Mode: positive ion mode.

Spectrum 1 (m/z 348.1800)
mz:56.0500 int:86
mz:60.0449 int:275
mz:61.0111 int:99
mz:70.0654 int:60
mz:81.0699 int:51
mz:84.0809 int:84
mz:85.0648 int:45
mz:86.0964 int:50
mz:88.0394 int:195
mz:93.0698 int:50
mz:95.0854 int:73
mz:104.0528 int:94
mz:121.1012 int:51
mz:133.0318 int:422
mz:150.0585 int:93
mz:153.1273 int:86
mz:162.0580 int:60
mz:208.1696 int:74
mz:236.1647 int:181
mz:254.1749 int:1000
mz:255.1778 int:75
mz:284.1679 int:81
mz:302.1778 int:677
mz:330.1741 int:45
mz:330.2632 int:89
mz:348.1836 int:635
Fragments with one fitting formula: 153.1273 C10H17O+, 121.1012 C9H13+, 95.0854 C7H11+, 88.0394 C3H6NO2+, 86.0964 C5H12N+, 84.0809 C5H10N+, 81.0699 C6H9+, 70.0654 C4H8N+, 60.0449 C2H6NO+, 56.0500 C3H6N+. Formula: undetermined. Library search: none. RT = 3.1 min

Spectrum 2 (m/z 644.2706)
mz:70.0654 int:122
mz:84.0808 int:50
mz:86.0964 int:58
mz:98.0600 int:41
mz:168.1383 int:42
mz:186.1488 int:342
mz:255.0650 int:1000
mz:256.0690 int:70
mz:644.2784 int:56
Fragments with one fitting formula: 86.0964 C5H12N+, 70.0654 C4H8N+. Formula: undetermined. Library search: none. RT = 3.6 min

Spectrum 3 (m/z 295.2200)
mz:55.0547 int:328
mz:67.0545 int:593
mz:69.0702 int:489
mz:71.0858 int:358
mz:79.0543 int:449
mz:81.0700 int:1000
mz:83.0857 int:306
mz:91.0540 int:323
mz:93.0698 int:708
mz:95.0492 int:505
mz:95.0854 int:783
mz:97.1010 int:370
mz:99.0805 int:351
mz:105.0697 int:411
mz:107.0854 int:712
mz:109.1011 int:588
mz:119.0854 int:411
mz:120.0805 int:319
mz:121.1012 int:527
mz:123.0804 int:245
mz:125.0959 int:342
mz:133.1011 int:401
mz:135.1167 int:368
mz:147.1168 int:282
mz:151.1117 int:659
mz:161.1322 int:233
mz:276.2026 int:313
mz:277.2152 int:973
Fragments with one fitting formula: 161.1322 C12H17+, 147.1168 C11H15+, 135.1167 C10H15+, 133.1011 C10H13+, 121.1012 C9H13+, 120.0805 C8H10N+, 119.0854 C9H11+, 109.1011 C8H13+, 107.0854 C8H11+, 105.0697 C8H9+, 97.1010 C7H13+, 95.0854 C7H11+, 95.0492 C6H7O+, 93.0698 C7H9+, 91.0540 C7H7+, 83.0857 C6H11+, 81.0700 C6H9+, 79.0543 C6H7+, 71.0858 C5H11+, 69.0702 C5H9+, 67.0545 C5H7+, 55.0547 C4H7+. Formula: undetermined. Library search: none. RT = 4.0 min

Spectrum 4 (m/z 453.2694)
mz:70.0654 int:258 ion:C4H8N+
mz:72.0809 int:54 ion:C4H10N+
mz:84.0809 int:200 ion:C5H10N+
mz:86.0964 int:663 ion:C5H12N+
mz:95.0854 int:61 ion:C7H11+
mz:104.1069 int:52 ion:C5H14NO+
mz:116.0706 int:1000 ion:C5H10NO2+
mz:124.0393 int:360 ion:C6H6NO2+
mz:128.0703 int:64 ion:C6H10NO2+
mz:133.0313 int:55
mz:136.0615 int:63
mz:147.0436 int:103 ion:C9H7O2+
mz:184.0728 int:82
mz:197.1286 int:62 ion:C10H17N2O2+
mz:204.1015 int:83 ion:C12H14NO2+
mz:229.1546 int:49 ion:C11H21N2O3+
mz:290.1624 int:97
mz:291.1618 int:76
Ion C22H37N4O6+, likely [M+H]+ of C22H36N4O6; structure open. Estimated probability 0.77. RT = 3.5 min

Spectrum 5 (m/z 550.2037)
mz:70.0655 int:740 ion:C4H8N+
mz:72.0811 int:347 ion:C4H10N+
mz:76.0217 int:225 ion:C2H6NS+
mz:81.0338 int:71 ion:C5H5O+
mz:84.0445 int:199 ion:C4H6NO+
mz:84.0810 int:435 ion:C5H10N+
mz:86.0966 int:497 ion:C5H12N+
mz:107.0490 int:315 ion:C7H7O+
mz:110.0712 int:200 ion:C5H8N3+
mz:119.0488 int:196 ion:C8H7O+
mz:120.0809 int:196 ion:C8H10N+
mz:129.1020 int:235 ion:C6H13N2O+
mz:137.0595 int:493 ion:C8H9O2+
mz:151.0391 int:199 ion:C8H7O3+
mz:162.0223 int:96 ion:C5H8NO3S+
mz:179.0341 int:262 ion:C9H7O4+
mz:179.0482 int:186
mz:181.0491 int:202 ion:C9H9O4+
mz:213.0336 int:89
mz:225.1122 int:117 ion:C12H17O4+
mz:229.0877 int:70
mz:282.1175 int:97 ion:C10H20NO8+
mz:303.0525 int:84 ion:C12H15O7S+
mz:303.0855 int:1000 ion:C8H19N2O8S+
mz:318.1365 int:98 ion:C14H24NO5S+
mz:339.1369 int:91 ion:C16H23N2O4S+
mz:403.1490 int:73 ion:C20H23N2O7+ (C2H13NO4S lost)
mz:421.1679 int:71
Ion formula probably C22H36N3O11S+. A better scan would help confirm this. Estimated probability 0.68. RT = 3.0 min

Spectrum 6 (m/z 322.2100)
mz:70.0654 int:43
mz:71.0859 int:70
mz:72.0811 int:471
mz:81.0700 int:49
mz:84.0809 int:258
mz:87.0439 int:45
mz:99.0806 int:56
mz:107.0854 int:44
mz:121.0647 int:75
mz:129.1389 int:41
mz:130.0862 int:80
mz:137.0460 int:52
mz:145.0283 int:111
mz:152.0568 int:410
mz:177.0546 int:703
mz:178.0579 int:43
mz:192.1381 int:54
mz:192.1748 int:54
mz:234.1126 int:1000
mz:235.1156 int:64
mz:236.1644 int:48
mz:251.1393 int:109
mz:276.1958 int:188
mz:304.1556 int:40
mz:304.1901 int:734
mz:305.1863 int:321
Fragments with one fitting formula: 130.0862 C6H12NO2+, 121.0647 C8H9O+, 99.0806 C6H11O+, 84.0809 C5H10N+, 72.0811 C4H10N+, 71.0859 C5H11+. Formula: undetermined. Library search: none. RT = 3.1 min

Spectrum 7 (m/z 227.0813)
mz:86.0965 int:47
mz:121.1011 int:52
mz:167.0597 int:48 ion:C11H7N2+ (C2H4O2 lost)
mz:185.0708 int:1000 ion:C11H9N2O+ (C2H2O lost)
mz:186.0745 int:46
mz:213.0658 int:549 ion:C12H9N2O2+ (CH2 lost)
mz:227.0817 int:686 ion:C13H11N2O2+ (precursor)
[M+H]+ of C13H10N2O2; best candidate, uncertain: methyl 9H-pyrido[3,4-b]indole-3-carboxylate, COC(=O)c1cc2c(cn1)[nH]c1ccccc12. Estimated probability 0.61. RT = 3.3 min.
Candidates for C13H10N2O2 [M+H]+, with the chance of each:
  0.61 methyl 9H-pyrido[3,4-b]indole-3-carboxylate, COC(=O)c1cc2c(cn1)[nH]c1ccccc12
  0.12 COC(=O)c1nccc2c1[nH]c1ccccc12
  0.27 none of these

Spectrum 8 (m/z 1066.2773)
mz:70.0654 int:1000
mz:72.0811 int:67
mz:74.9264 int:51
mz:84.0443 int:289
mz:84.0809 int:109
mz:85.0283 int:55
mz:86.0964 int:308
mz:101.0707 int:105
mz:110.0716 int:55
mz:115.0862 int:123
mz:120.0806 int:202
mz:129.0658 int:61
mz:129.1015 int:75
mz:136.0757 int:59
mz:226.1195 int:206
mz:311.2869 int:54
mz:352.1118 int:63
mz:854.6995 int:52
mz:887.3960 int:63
Fragments with one fitting formula: 136.0757 C8H10NO+, 129.0658 C5H9N2O2+, 120.0806 C8H10N+, 115.0862 C5H11N2O+, 101.0707 C4H9N2O+, 86.0964 C5H12N+, 85.0283 C4H5O2+, 84.0809 C5H10N+, 84.0443 C4H6NO+, 72.0811 C4H10N+, 70.0654 C4H8N+. Formula: undetermined. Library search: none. RT = 3.8 min

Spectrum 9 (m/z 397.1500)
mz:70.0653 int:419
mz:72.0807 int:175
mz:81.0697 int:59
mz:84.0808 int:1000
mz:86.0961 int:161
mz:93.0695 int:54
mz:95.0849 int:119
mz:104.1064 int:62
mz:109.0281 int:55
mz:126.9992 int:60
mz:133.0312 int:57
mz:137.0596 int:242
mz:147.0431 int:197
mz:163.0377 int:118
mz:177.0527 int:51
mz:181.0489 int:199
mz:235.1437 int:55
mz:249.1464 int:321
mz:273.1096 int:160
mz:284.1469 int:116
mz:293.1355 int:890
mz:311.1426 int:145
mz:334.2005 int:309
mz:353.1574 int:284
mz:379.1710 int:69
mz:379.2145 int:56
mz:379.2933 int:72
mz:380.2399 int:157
Fragments with one fitting formula: 104.1064 C5H14NO+, 95.0849 C7H11+, 93.0695 C7H9+, 86.0961 C5H12N+, 84.0808 C5H10N+, 81.0697 C6H9+, 72.0807 C4H10N+, 70.0653 C4H8N+. Formula: undetermined. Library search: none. RT = 3.5 min

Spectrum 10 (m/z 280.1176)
mz:70.0655 int:219 ion:C4H8N+
mz:72.0809 int:121 ion:C4H10N+
mz:84.0808 int:266 ion:C5H10N+ (C9H8O5 lost)
mz:86.0965 int:386 ion:C5H12N+ (C9H6O5 lost)
mz:87.0441 int:320 ion:C4H7O2+ (C10H11NO3 lost)
mz:95.0601 int:107
mz:95.0854 int:113 ion:C7H11+ (C7H7NO5 lost)
mz:107.0489 int:131 ion:C7H7O+ (C7H11NO4 lost)
mz:109.1012 int:110 ion:C8H13+ (C6H5NO5 lost)
mz:115.0389 int:164 ion:C5H7O3+ (C9H11NO2 lost)
mz:120.0808 int:1000 ion:C8H10N+ (C6H8O5 lost)
mz:133.0314 int:204
mz:138.1025 int:141
mz:147.0437 int:107 ion:C9H7O2+ (C5H11NO3 lost)
mz:148.1121 int:115 ion:C10H14N+ (C4H4O5 lost)
mz:152.0570 int:213
mz:153.0598 int:132
mz:164.1441 int:199 ion:C11H18N+ (C3O5 lost)
mz:166.0860 int:426 ion:C9H12NO2+ (C5H6O3 lost)
mz:186.1026 int:112
mz:188.1071 int:70 ion:C12H14NO+ (C2H4O4 lost)
mz:207.1856 int:105
mz:216.1019 int:630 ion:C13H14NO2+ (CH2O2 + H2O lost)
mz:235.1801 int:112
mz:244.0971 int:131 ion:C14H14NO3+ (2 H2O lost)
mz:257.0700 int:144
mz:262.1436 int:171
mz:262.1812 int:213
[M+H]+ of C14H17NO5; a weak lead is 5-[[(1S)-1-carboxy-2-phenylethyl]amino]-5-oxopentanoic acid, O=C(O)CCCC(=O)NC(Cc1ccccc1)C(=O)O or something close to it. Likely class: Carboxylic acids and derivatives. Estimated probability 0.51. RT = 3.0 min.
Candidates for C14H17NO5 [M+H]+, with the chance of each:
  0.40 5-[[(1S)-1-carboxy-2-phenylethyl]amino]-5-oxopentanoic acid, O=C(O)CCCC(=O)NC(Cc1ccccc1)C(=O)O
  0.60 none of these

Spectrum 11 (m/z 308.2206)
mz:57.0339 int:32 ion:C3H5O+
mz:67.0545 int:32 ion:C5H7+
mz:69.0702 int:59 ion:C5H9+
mz:79.0545 int:28 ion:C6H7+
mz:81.0700 int:104 ion:C6H9+
mz:85.0285 int:30 ion:C4H5O2+
mz:93.0699 int:38 ion:C7H9+
mz:95.0491 int:26 ion:C6H7O+
mz:95.0603 int:30
mz:95.0854 int:41 ion:C7H11+
mz:99.0804 int:97 ion:C6H11O+
mz:105.0699 int:25 ion:C8H9+
mz:107.0855 int:33 ion:C8H11+
mz:109.0648 int:46 ion:C7H9O+ (C11H21NO2 lost)
mz:109.1012 int:26 ion:C8H13+ (C10H17NO3 lost)
mz:119.0854 int:27 ion:C9H11+ (C9H19NO3 lost)
mz:121.1013 int:34 ion:C9H13+ (C9H17NO3 lost)
mz:123.0804 int:31 ion:C8H11O+ (C10H19NO2 lost)
mz:127.0754 int:41 ion:C7H11O2+ (C11H19NO lost)
mz:131.0852 int:25 ion:C10H11+ (C8H19NO3 lost)
mz:177.0546 int:58
mz:220.1812 int:41 ion:C15H24O+•
mz:248.1645 int:41 ion:C15H22NO2+ (C3H8O lost)
mz:272.2003 int:31 ion:C18H26NO+ (2 H2O lost)
mz:273.1844 int:50 ion:C18H25O2+ (H2O + NH3 lost)
mz:290.2109 int:144 ion:C18H28NO2+ (H2O lost)
mz:291.1934 int:59
mz:308.2213 int:1000 ion:C18H30NO3+ (precursor)
Ion formula probably C18H30NO3+. Estimated probability 0.53. RT = 3.5 min

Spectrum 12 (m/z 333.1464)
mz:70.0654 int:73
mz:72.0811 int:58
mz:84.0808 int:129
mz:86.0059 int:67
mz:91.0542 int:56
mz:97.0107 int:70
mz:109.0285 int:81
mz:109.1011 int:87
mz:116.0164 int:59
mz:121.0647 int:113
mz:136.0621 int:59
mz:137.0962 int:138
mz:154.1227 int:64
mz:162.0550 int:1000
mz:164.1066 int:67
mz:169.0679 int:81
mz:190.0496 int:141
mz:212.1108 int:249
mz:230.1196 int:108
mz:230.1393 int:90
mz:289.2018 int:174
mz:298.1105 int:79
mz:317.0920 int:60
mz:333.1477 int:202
Fragments with one fitting formula: 154.1227 C9H16NO+, 137.0962 C9H13O+, 121.0647 C8H9O+, 109.1011 C8H13+, 109.0285 C6H5O2+, 91.0542 C7H7+, 84.0808 C5H10N+, 72.0811 C4H10N+, 70.0654 C4H8N+. Formula: undetermined. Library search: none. RT = 3.1 min

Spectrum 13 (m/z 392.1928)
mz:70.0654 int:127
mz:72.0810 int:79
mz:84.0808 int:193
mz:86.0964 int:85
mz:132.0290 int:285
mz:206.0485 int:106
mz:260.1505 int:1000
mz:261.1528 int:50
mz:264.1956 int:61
Precursor loses C5H8O4 to 260.1505. Fragments with one fitting formula: 86.0964 C5H12N+, 84.0808 C5H10N+, 72.0810 C4H10N+, 70.0654 C4H8N+. Formula candidates: C18H34NO4S2+ 0.08. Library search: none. RT = 3.1 min

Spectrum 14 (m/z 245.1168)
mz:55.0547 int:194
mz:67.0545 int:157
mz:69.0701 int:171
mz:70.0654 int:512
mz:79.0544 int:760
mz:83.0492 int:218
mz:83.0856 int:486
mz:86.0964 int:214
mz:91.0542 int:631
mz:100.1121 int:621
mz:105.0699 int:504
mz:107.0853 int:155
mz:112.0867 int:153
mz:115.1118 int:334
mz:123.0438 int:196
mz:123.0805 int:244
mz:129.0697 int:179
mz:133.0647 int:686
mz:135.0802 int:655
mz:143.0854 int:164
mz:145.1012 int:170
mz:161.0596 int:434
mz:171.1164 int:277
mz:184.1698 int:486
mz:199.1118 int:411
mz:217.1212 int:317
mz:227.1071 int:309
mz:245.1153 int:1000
Precursor loses H2O to 227.1071, CO to 217.1212, CH2O2 to 199.1118, C2H2O3 to 171.1164. Fragments with one fitting formula: 171.1164 C13H15+, 145.1012 C11H13+, 143.0854 C11H11+, 135.0802 C9H11O+, 129.0697 C10H9+, 123.0805 C8H11O+, 115.1118 C7H15O+, 112.0867 C5H10N3+, 107.0853 C8H11+, 105.0699 C8H9+, 100.1121 C6H14N+, 91.0542 C7H7+, 86.0964 C5H12N+, 83.0856 C6H11+, 83.0492 C5H7O+, 79.0544 C6H7+, 70.0654 C4H8N+, 69.0701 C5H9+, 67.0545 C5H7+, 55.0547 C4H7+. Formula: undetermined. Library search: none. RT = 3.4 min

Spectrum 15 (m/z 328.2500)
mz:70.0654 int:744 ion:C4H8N+
mz:72.0811 int:83 ion:C4H10N+
mz:81.0700 int:81 ion:C6H9+
mz:84.0808 int:134 ion:C5H10N+
mz:86.0965 int:476 ion:C5H12N+
mz:93.0699 int:67 ion:C7H9+
mz:95.0492 int:82 ion:C6H7O+
mz:95.0855 int:110 ion:C7H11+
mz:107.0855 int:70 ion:C8H11+
mz:112.0868 int:263
mz:112.1119 int:120 ion:C7H14N+
mz:149.0961 int:70 ion:C10H13O+ (C8H21NO3 lost)
mz:153.1274 int:111 ion:C10H17O+ (C8H17NO3 lost)
mz:154.1221 int:66 ion:C9H16NO+ (C9H18O3 lost)
mz:158.1177 int:130 ion:C8H16NO2+ (C10H18O2 lost)
mz:170.1533 int:65 ion:C10H20NO+ (C8H14O3 lost)
mz:182.1538 int:150 ion:C11H20NO+ (C7H14O3 lost)
mz:184.1324 int:115 ion:C10H18NO2+ (C8H16O2 lost)
mz:187.1323 int:93 ion:C10H19O3+ (C8H15NO lost)
mz:225.1483 int:264 ion:C13H21O3+ (C5H13NO lost)
mz:252.1956 int:516 ion:C15H26NO2+ (C3H8O2 lost)
mz:268.2276 int:109 ion:C16H30NO2+ (C2H4O2 lost)
mz:269.1376 int:75
mz:270.2060 int:1000 ion:C15H28NO3+ (C3H6O lost)
mz:271.2077 int:69
mz:292.2279 int:115 ion:C18H30NO2+ (2 H2O lost)
mz:310.2373 int:296 ion:C18H32NO3+ (H2O lost)
mz:328.2462 int:503 ion:C18H34NO4+ (precursor)
Ion C18H34NO4+, likely [M+H]+ of C18H33NO4; structure open. Estimated probability 0.72. RT = 3.2 min

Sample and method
Source given for the study: C57BL/6N
Mass spectrometer: Q Exactive
Sample metadata: latitude and longitude as deposited: 42.06 N, 87.67 W; method: C18 reverse phase, positive mode, Q Exactive; time: post stress; extract: methanol-water (1:1); material: control food
Study: ONR Primary - Stool
Keywords: sleep, GNPS, ONR, Stool, Metabolomics
